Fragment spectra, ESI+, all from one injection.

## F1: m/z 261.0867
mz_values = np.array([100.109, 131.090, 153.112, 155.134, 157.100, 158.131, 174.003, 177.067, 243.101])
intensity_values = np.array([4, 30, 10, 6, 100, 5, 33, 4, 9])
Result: Ion formula C8H18N2NaO4S+; adduct and structure open. This scan alone may not settle the call. RT = 111 s

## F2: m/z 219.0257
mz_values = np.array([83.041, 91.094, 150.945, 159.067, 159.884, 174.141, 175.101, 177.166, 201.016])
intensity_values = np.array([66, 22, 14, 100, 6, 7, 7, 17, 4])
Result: Likely inorganic or metal-containing ion. This scan alone may not settle the call. RT = 111 s

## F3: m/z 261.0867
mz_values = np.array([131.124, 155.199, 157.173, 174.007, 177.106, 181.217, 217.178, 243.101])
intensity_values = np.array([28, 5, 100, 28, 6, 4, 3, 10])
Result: Ion formula C8H18N2NaO4S+; adduct and structure open. This scan alone may not settle the call. Some main peaks are unassigned, so the spectrum may be mixed. RT = 112 s

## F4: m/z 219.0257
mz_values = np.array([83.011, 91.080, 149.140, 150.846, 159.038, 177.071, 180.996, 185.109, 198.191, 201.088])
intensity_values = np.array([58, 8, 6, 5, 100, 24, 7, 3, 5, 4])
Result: Likely inorganic or metal-containing ion. This scan alone may not settle the call. RT = 112 s

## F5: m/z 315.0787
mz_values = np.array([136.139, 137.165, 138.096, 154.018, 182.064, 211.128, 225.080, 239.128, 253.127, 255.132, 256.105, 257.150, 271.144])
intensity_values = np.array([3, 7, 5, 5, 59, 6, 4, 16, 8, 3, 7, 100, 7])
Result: Tentative composition C10H16N2NaO8+. This scan alone may not settle the call. Some main peaks are unassigned, so the spectrum may be mixed. RT = 114 s

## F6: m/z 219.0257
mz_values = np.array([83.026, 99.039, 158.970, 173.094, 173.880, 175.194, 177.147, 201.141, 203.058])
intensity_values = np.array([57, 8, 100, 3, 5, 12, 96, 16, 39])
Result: Likely inorganic or metal-containing ion. This scan alone may not settle the call. RT = 114 s

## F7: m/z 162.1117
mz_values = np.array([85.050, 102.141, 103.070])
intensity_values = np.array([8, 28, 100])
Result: Tentative composition C7H16NO3+. This scan alone may not settle the call. Some main peaks are unassigned, so the spectrum may be mixed. RT = 114 s

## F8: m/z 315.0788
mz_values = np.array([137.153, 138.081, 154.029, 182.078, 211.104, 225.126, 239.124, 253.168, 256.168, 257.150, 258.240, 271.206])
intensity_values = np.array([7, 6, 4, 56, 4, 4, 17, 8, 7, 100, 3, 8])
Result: Tentative composition C10H16N2NaO8+. This scan alone may not settle the call. Some main peaks are unassigned, so the spectrum may be mixed. RT = 114 s

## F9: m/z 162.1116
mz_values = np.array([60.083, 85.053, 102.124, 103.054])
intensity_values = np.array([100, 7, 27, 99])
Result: Tentative composition C7H16NO3+. This scan alone may not settle the call. Some main peaks are unassigned, so the spectrum may be mixed. RT = 116 s

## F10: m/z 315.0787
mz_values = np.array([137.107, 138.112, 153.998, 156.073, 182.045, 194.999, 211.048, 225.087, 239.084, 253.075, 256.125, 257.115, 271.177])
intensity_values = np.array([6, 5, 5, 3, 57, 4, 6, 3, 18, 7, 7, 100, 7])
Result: Ion formula C10H16N2NaO8+; adduct and structure open. This scan alone may not settle the call. Some main peaks are unassigned, so the spectrum may be mixed. RT = 116 s

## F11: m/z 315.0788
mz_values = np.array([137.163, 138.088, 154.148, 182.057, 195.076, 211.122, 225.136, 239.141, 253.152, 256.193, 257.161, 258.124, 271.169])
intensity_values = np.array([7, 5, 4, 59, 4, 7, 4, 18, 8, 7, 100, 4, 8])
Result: Ion formula C10H16N2NaO8+; adduct and structure open. This scan alone may not settle the call. Some main peaks are unassigned, so the spectrum may be mixed. RT = 117 s

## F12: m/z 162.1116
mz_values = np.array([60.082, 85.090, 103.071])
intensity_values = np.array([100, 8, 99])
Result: Tentative composition C7H16NO3+. RT = 117 s.
Fragment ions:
- m/z 60.082 C3H10N+

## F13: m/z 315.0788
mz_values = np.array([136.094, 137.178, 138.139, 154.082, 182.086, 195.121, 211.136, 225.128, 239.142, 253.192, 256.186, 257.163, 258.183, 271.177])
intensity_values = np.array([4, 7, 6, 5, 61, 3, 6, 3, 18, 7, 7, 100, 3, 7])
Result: Ion formula C10H16N2NaO8+; adduct and structure open. This scan alone may not settle the call. Some main peaks are unassigned, so the spectrum may be mixed. RT = 118 s

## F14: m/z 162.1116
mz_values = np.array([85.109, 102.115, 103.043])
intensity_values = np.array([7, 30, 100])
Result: Tentative composition C7H16NO3+. This scan alone may not settle the call. Some main peaks are unassigned, so the spectrum may be mixed. RT = 118 s

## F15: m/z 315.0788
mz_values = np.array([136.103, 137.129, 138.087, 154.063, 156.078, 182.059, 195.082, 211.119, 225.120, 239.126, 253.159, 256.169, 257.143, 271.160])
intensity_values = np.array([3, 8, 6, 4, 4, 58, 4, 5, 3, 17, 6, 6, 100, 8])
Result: Tentative composition C10H16N2NaO8+. This scan alone may not settle the call. Some main peaks are unassigned, so the spectrum may be mixed. RT = 118 s

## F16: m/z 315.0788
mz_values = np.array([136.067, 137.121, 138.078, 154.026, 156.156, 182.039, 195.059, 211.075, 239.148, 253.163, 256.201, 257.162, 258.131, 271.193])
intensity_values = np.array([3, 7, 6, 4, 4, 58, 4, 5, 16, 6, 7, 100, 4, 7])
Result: Tentative composition C10H16N2NaO8+. This scan alone may not settle the call. Some main peaks are unassigned, so the spectrum may be mixed. RT = 119 s

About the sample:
Organism: Homo sapiens
Instrument: LTQ Orbitrap Velos (Thermo Scientific)
Study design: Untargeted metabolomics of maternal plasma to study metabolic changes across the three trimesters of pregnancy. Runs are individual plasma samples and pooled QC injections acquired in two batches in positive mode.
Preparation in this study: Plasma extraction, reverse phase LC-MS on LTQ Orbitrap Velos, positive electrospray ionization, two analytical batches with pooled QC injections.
Material: maternal plasma
Project: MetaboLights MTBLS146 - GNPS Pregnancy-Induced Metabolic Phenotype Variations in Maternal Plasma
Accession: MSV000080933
